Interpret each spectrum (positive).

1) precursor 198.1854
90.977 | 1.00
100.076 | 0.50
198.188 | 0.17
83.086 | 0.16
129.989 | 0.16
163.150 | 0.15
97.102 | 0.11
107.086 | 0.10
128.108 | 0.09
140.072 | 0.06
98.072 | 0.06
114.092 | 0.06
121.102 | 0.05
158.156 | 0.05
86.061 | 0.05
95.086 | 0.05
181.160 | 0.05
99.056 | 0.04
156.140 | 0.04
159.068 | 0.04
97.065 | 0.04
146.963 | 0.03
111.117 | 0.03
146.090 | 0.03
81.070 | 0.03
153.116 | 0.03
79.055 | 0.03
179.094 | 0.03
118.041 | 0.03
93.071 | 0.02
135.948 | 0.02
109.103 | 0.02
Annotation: Tentative composition C12H24NO+. Some main peaks are unassigned, so the spectrum may be mixed. It comes off at 7.7 min.

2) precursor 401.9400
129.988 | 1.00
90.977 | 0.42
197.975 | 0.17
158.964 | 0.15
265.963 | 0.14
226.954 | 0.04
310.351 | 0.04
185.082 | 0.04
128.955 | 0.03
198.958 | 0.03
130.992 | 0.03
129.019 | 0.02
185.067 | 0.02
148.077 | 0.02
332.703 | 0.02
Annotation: Reads as inorganic or metal-containing ion. It comes off at 7.9 min.

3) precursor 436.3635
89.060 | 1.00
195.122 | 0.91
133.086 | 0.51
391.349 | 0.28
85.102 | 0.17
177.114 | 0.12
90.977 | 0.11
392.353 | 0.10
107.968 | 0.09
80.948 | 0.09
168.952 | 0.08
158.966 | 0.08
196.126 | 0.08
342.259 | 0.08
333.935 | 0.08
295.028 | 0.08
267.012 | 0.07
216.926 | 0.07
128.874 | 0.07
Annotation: By mass alone: 89.060 C4H9O2+, 85.102 C6H13+. Possible markers: 89.060 (polyethylene glycol unit). Ranked ion formulas (unconfirmed): C23H50NO6+ (52% of fragment height). It comes off at 7.9 min.

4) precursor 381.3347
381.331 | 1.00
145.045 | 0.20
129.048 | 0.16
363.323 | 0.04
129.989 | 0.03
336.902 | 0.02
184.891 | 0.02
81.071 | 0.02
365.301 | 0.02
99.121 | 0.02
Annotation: Mass differences fit H2O to 363.323. By mass alone: 81.071 C6H9+. It comes off at 7.9 min.

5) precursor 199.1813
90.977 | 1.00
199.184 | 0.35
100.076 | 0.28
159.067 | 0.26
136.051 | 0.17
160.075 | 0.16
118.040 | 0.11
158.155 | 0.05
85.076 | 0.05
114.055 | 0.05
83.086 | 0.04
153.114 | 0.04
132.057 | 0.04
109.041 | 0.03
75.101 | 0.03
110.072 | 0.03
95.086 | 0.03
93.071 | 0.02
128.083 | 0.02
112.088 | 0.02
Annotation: Tentative composition C11H23N2O+. This spectrum alone may not be enough to confirm it. Some main peaks are unassigned, so the spectrum may be mixed. It comes off at 8.0 min.

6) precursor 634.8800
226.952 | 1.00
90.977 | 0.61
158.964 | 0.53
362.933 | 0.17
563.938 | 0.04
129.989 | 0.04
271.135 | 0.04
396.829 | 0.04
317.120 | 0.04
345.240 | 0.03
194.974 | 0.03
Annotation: Reads as inorganic or metal-containing ion. It comes off at 8.0 min.

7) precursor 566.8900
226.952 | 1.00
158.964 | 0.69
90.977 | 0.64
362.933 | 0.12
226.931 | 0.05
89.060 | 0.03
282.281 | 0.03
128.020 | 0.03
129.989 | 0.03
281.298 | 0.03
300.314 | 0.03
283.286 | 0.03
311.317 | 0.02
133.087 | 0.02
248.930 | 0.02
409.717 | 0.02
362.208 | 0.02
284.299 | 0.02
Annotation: Reads as inorganic or metal-containing ion. It comes off at 8.0 min.

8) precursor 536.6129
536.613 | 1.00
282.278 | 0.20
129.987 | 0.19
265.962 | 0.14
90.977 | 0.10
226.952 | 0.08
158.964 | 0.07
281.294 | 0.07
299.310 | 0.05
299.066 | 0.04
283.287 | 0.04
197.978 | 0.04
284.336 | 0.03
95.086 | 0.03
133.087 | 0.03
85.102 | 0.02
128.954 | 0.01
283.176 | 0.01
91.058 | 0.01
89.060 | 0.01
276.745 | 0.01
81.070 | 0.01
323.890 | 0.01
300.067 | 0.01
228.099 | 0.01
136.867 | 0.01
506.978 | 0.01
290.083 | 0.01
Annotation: By mass alone: 95.086 C7H11+, 89.060 C4H9O2+, 85.102 C6H13+. It comes off at 8.1 min.

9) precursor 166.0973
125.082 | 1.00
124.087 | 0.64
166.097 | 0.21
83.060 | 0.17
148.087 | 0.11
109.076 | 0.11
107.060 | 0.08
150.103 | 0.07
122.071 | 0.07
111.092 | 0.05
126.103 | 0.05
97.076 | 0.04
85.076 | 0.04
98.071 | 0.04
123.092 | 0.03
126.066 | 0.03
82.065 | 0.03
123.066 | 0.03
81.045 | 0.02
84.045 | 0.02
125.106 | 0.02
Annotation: C8H12N3O+; most likely C8H11N3O as [M+H]+. No structure assigned. It comes off at 8.1 min.
Fragment ions: 166.097 C8H12N3O+ precursor | 148.087 C8H10N3+ | 124.087 C6H10N3+ | 122.071 C6H8N3+ | 111.092 C6H11N2+ | 109.076 C6H9N2+ | 107.060 C6H7N2+ | 83.060 C4H7N2+
Candidates for C8H11N3O [M+H]+, with the chance of each: 0.09 N-(2,5-dimethylpyrimidin-4-yl)acetamide, CC(=O)Nc1nc(C)ncc1C (in silico) | 0.04 CC(=O)Nc1cnc(C)nc1C (in silico) | 0.04 CC(=O)Nc1nc(C)cnc1C (in silico) | 0.83 other

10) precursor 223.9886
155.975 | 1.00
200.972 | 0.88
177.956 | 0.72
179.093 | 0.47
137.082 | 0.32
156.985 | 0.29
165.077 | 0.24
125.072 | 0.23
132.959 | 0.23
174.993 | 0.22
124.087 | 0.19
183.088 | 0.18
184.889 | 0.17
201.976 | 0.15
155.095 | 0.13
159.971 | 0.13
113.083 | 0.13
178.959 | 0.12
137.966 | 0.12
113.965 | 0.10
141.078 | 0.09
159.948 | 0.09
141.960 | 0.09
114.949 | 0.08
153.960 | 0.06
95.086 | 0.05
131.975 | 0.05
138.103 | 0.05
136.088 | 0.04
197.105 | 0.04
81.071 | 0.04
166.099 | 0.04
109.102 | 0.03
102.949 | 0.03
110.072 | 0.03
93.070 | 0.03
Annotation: Reads as inorganic or metal-containing ion. It comes off at 8.1 min.

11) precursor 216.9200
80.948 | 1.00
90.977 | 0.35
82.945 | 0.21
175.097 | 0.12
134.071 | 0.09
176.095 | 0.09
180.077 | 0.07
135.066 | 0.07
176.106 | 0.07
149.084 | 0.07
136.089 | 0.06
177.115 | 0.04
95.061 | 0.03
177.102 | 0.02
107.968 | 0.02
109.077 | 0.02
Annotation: Reads as inorganic or metal-containing ion. It comes off at 8.1 min.

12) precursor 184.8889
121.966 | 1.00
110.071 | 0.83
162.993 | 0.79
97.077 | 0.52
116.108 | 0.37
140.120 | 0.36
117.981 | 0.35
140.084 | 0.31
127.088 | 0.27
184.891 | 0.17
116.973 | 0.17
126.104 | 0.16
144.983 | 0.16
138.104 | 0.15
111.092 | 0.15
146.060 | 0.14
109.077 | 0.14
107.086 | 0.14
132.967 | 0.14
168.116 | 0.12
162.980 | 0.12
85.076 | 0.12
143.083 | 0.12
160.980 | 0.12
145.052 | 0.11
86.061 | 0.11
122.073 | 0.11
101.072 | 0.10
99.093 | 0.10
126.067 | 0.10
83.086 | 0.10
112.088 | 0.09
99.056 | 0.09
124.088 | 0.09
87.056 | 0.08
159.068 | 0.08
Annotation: No annotation. It comes off at 8.1 min.

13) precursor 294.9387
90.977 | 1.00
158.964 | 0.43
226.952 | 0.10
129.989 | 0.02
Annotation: Reads as inorganic or metal-containing ion. It comes off at 8.2 min.

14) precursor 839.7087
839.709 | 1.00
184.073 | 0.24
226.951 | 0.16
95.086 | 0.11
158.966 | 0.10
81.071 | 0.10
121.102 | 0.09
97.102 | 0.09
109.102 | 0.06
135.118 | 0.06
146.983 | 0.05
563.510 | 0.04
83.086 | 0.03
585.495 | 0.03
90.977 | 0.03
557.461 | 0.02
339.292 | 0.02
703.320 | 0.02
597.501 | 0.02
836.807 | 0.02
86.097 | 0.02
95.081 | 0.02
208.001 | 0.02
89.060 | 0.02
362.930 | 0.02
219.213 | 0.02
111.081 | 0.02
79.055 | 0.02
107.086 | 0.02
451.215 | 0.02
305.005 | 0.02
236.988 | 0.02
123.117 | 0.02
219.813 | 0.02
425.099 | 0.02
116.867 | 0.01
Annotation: By mass alone: 135.118 C10H15+, 121.102 C9H13+, 109.102 C8H13+, 97.102 C7H13+, 95.086 C7H11+, 89.060 C4H9O2+, 86.097 C5H12N+, 83.086 C6H11+, 81.071 C6H9+. It comes off at 8.2 min.

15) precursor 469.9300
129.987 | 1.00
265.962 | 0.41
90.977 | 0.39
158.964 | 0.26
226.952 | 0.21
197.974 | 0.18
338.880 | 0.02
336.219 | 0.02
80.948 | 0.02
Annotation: Reads as inorganic or metal-containing ion. It comes off at 8.2 min.

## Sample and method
Acquired on: Q Exactive
Run details: run type: blank
Title: hair follicles propimycin detection
Tags: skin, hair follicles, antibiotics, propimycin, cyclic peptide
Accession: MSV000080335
